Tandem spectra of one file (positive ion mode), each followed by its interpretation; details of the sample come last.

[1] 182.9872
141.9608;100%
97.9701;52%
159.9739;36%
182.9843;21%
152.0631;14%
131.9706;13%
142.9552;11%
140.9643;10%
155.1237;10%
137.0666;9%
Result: Reads as iron adduct ion (FeC5H7N2O2+). RT 1.1 min.

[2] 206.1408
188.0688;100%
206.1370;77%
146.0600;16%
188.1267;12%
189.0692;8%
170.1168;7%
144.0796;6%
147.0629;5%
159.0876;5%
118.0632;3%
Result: Ion formula C9H20NO4+; adduct and structure open. Some main peaks are unassigned, so the spectrum may be mixed. RT 1.3 min.

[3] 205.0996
188.0704;100% (C11H10NO2+ loss of NH3)
205.0958;20% (C11H13N2O2+ precursor)
146.0607;15% (C9H8NO+ loss of C2H5NO)
189.0718;13%
159.0883;5%
188.1242;4%
76.0754;3%
170.1167;3%
132.0819;2%
147.0654;2%
Result: [M+H]+ of C11H12N2O2, probably Tryptophan, NC(Cc1c[nH]c2ccccc12)C(=O)O. RT 1.4 min.
Possible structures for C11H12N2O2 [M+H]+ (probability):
Tryptophan, NC(Cc1c[nH]c2ccccc12)C(=O)O, p=0.83
not listed, p=0.17

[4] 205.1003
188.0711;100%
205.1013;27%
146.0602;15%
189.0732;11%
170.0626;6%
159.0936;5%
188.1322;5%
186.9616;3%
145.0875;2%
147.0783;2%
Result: Best ion formula, uncertain: C16H13+. May be an in-source fragment. RT 1.4 min.

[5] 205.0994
188.0691;100% (C11H10NO2+ loss of NH3)
205.0984;28% (C11H13N2O2+ precursor)
146.0576;19%
189.0715;8%
144.0803;8% (C10H10N+ loss of CH3NO2)
188.1238;6%
103.0751;5%
118.0665;4% (C8H8N+ loss of C3H5NO2)
159.0888;4%
159.1192;3%
Result: [M+H]+ of C11H12N2O2; best candidate, uncertain: Tryptophan, NC(Cc1c[nH]c2ccccc12)C(=O)O. This scan alone may not settle the call. RT 1.4 min.
Possible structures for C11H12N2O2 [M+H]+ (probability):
Tryptophan, NC(Cc1c[nH]c2ccccc12)C(=O)O, p=0.60
not listed, p=0.40

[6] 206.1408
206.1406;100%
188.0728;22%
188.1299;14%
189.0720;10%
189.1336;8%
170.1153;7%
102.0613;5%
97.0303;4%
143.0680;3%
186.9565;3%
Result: Ion formula C9H20NO4+; adduct and structure open. This scan alone may not settle the call. RT 1.5 min.

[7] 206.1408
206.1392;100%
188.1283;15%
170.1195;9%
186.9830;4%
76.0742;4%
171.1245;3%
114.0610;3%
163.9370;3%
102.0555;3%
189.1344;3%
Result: [M+H]+ of C9H19NO4; a weak lead is Dexpanthenol, CC(C)(CO)C(O)C(=O)NCCCO or something close to it. RT 1.5 min.

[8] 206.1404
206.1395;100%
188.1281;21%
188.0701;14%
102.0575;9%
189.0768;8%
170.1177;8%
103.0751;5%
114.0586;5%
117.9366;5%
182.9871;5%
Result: Best ion formula, uncertain: C9H20NO4+. RT 1.5 min.

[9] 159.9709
141.9574;100% (C4NO3S+ loss of H2O)
97.9692;74% (C3NOS+ loss of CH2O3)
159.9728;33%
97.9490;24%
138.9959;24%
Result: Best ion formula, uncertain: C4H2NO4S+. This scan alone may not settle the call. RT 1.6 min.

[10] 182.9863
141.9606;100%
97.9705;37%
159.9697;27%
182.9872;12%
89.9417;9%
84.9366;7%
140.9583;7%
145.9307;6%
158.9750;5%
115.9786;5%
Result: Reads as inorganic or metal-containing ion. RT 1.7 min.

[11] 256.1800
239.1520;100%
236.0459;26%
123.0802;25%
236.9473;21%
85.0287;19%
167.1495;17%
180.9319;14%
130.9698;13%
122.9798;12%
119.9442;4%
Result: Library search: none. Tentative formulas, best first: C16H22N3+ 0.68. The first would be C16H21N3 as [M+H]+. Losses from the precursor: NH3 to 239.1520. RT 1.7 min.

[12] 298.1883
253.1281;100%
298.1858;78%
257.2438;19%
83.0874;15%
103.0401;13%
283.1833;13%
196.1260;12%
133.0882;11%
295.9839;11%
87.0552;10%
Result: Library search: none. No confident formula. Losses from the precursor: C2H7N to 253.1281. Small ions: 87.0552 C3H7N2O+. RT 1.9 min.

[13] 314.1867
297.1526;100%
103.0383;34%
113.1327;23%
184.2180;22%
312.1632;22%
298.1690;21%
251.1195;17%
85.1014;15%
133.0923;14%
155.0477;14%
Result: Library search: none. No confident formula. Small ions: 113.1327 C8H17+, 103.0383 C4H7O3+, 85.1014 C6H13+. RT 1.9 min.

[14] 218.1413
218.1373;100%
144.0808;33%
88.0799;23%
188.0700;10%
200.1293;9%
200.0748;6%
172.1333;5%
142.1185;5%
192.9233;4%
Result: Best ion formula, uncertain: C10H20NO4+. This scan alone may not settle the call. RT 2.0 min.

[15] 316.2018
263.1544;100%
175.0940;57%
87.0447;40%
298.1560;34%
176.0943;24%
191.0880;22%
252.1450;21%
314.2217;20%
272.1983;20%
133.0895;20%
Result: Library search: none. No confident formula. Small ions: 87.0447 C4H7O2+. RT 2.0 min.

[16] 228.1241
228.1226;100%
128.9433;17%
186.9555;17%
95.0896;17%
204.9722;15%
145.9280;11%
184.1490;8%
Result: Best ion formula, uncertain: C11H18NO4+. This scan alone may not settle the call. RT 2.1 min.

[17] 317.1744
187.1084;100% (C8H15N2O3+)
188.1303;94%
299.1621;55% (C14H23N2O5+ loss of H2O)
176.0963;40%
236.1717;33%
116.0671;32%
170.1236;31%
170.0806;30% (C8H12NO3+)
300.1692;25%
197.0926;25% (C9H13N2O3+)
Result: Best ion formula, uncertain: C14H25N2O6+. This scan alone may not settle the call. RT 2.2 min.

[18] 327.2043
327.2017;100% (C14H31O8+ precursor)
133.0853;20% (C6H13O3+)
177.1108;19% (C8H17O4+)
283.1776;10% (C12H27O7+ loss of C2H4O)
285.2834;9%
110.0725;7%
277.9703;6%
265.1657;6% (C12H25O6+ loss of C2H6O2)
89.0589;5% (C4H9O2+)
89.0465;4%
Result: [M+H]+ of C14H30O8, probably heptaethylene glycol, OCCOCCOCCOCCOCCOCCOCCO. RT 2.3 min.
Possible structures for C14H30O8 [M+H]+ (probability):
heptaethylene glycol, OCCOCCOCCOCCOCCOCCOCCO, p=0.84
not listed, p=0.16

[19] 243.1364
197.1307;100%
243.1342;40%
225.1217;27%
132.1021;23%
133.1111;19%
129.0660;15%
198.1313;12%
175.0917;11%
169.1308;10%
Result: Ion formula C11H19N2O4+; adduct and structure open. This scan alone may not settle the call. RT 2.3 min.

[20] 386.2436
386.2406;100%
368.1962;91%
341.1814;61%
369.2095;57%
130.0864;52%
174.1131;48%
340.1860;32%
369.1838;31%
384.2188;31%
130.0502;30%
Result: Best ion formula, uncertain: C20H33N3NaO3+. This scan alone may not settle the call. RT 2.3 min.

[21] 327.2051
133.0866;100% (C6H13O3+)
239.1474;62% (C10H23O6+ loss of C4H8O2)
177.1108;56% (C8H17O4+)
283.1751;31% (C12H27O7+ loss of C2H4O)
309.2010;25%
265.1972;22%
89.0464;22%
103.0420;22%
308.1686;20%
325.1960;17%
Result: [M+H]+ of C14H30O8, probably heptaethylene glycol, OCCOCCOCCOCCOCCOCCOCCO. This scan alone may not settle the call. RT 2.3 min.
Possible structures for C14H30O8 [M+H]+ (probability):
heptaethylene glycol, OCCOCCOCCOCCOCCOCCOCCO, p=0.83
not listed, p=0.17

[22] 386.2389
386.2389;100% (C20H33N3NaO3+ precursor)
341.1841;37% (C18H26N2NaO3+ loss of C2H7N)
174.1129;29% (C8H16NO3+)
368.2278;29% (C20H31N3NaO2+ loss of H2O)
367.1993;17%
88.0389;16% (C3H6NO2+)
147.0826;15%
297.1744;14%
235.1202;12%
350.2160;12%
Result: Best ion formula, uncertain: C20H33N3NaO3+. This scan alone may not settle the call. RT 2.3 min.

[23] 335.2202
205.1565;100%
335.2172;47% (C15H31N2O6+ precursor)
188.1302;44%
187.1433;39% (C9H19N2O2+)
317.2050;16% (C15H29N2O5+ loss of H2O)
75.0935;11%
206.1596;10%
129.0667;6% (C5H9N2O2+)
170.1222;4%
197.1277;4%
Result: [M+H]+ of C15H30N2O6; best candidate, uncertain: CC(C)(CO)C(O)C(=O)NCCCNC(=O)C(O)C(C)(C)CO. RT 2.3 min.
Possible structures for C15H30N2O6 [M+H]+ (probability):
CC(C)(CO)C(O)C(=O)NCCCNC(=O)C(O)C(C)(C)CO, p=0.67
CC(C)(CO)CC(=O)NCC(O)CNC(=O)C(O)C(C)(C)CO, p=0.06
not listed, p=0.27

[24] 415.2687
398.2419;100% (C17H36NO9+ loss of NH3)
160.1003;44%
292.1757;41%
204.1250;31%
368.2224;31%
369.2337;28%
399.2444;23%
218.1415;22%
413.2309;18%
292.1525;14%
Result: Best ion formula, uncertain: C17H39N2O9+. This ion alone may not settle the call. RT 2.3 min.

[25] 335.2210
205.1530;100% (C9H21N2O3+)
187.1432;81% (C9H19N2O2+)
188.1289;40% (C9H18NO3+)
75.0934;39% (C3H11N2+)
317.2098;32% (C15H29N2O5+ loss of H2O)
188.1505;24%
318.2148;10%
299.2032;9%
319.1617;9%
131.0768;9%
Result: [M+H]+ of C15H30N2O6; best candidate, uncertain: CC(C)(CO)C(O)C(=O)NCCCNC(=O)C(O)C(C)(C)CO. RT 2.4 min.
Possible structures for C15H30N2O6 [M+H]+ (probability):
CC(C)(CO)C(O)C(=O)NCCCNC(=O)C(O)C(C)(C)CO, p=0.65
CC(C)(CO)CC(=O)NCC(O)CNC(=O)C(O)C(C)(C)CO, p=0.06
not listed, p=0.29

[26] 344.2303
327.2053;100% (C15H27N4O4+ loss of NH3)
342.2557;38%
328.2071;35%
297.1891;33% (C14H25N4O3+ loss of CH5NO)
267.1201;30%
177.1114;29%
163.0766;26% (C10H11O2+)
327.1718;23%
132.1091;22%
329.2025;20%
Result: Best ion formula, uncertain: C15H30N5O4+. This scan alone may not settle the call. RT 2.4 min.

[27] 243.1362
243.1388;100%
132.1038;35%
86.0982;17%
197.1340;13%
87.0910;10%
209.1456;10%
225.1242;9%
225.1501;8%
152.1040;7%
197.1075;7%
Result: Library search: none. No confident formula. Losses from the precursor: H2O to 225.1242. Small ions: 87.0910 C4H11N2+, 86.0982 C5H12N+. RT 2.4 min.

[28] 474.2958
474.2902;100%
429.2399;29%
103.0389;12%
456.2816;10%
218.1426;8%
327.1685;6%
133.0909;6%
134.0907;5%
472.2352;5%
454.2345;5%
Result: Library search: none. Tentative formulas, best first: C26H40N3O5+ 0.49. Losses from the precursor: H2O to 456.2816, C2H7N to 429.2399. RT 2.6 min.

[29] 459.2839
459.2770;100%
133.0874;65% (C6H13O3+)
177.1106;31% (C8H17O4+)
134.0916;21%
89.0630;17%
221.1380;16% (C10H21O5+)
415.2517;11% (C18H39O10+ loss of C2H4O)
457.3011;11%
131.0703;9% (C6H11O3+)
195.1204;9% (C8H19O5+)
Result: [M+H]+ of C20H42O11, probably decaethylene glycol, OCCOCCOCCOCCOCCOCCOCCOCCOCCOCCO. Class: Organooxygen compounds. RT 2.7 min.
Possible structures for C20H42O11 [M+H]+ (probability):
decaethylene glycol, OCCOCCOCCOCCOCCOCCOCCOCCOCCOCCO, p=0.83
not listed, p=0.17

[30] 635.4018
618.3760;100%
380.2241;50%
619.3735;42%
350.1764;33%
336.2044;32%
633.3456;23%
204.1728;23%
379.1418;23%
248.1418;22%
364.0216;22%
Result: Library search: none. Tentative formulas, best first: C33H55N4O8+ 0.32; C38H55N2O6+ 0.09. Losses from the precursor: NH3 to 618.3760. RT 2.9 min.

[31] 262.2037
206.1388;100% (C9H20NO4+ loss of C4H8)
262.2021;16% (C13H28NO4+ precursor)
207.1423;12%
170.1149;7%
188.1289;7% (C9H18NO3+ loss of C4H10O)
102.0549;3%
Result: C13H28NO4+; most likely C13H27NO4 as [M+H]+. No structure assigned. RT 3.0 min.

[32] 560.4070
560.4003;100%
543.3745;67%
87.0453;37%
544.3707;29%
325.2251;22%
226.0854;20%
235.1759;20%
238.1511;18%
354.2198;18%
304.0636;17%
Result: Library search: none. No confident formula. Small ions: 87.0453 C4H7O2+. RT 3.9 min.

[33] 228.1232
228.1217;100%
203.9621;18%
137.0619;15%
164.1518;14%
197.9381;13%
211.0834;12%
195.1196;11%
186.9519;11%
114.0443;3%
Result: Best ion formula, uncertain: C9H19NNaO4+. This ion alone may not settle the call. RT 4.0 min.

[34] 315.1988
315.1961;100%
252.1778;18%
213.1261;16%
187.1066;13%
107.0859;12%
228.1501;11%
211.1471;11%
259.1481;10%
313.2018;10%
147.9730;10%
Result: Best ion formula, uncertain: C20H27O3+. This scan alone may not settle the call. RT 4.2 min.

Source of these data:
Organism: Homo sapiens
MS platform: maXis
Preparation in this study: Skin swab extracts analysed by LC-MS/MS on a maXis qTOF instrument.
Run details: material: skin swab extract
Dataset: skin swabs
Keywords: skin swabs, lesions
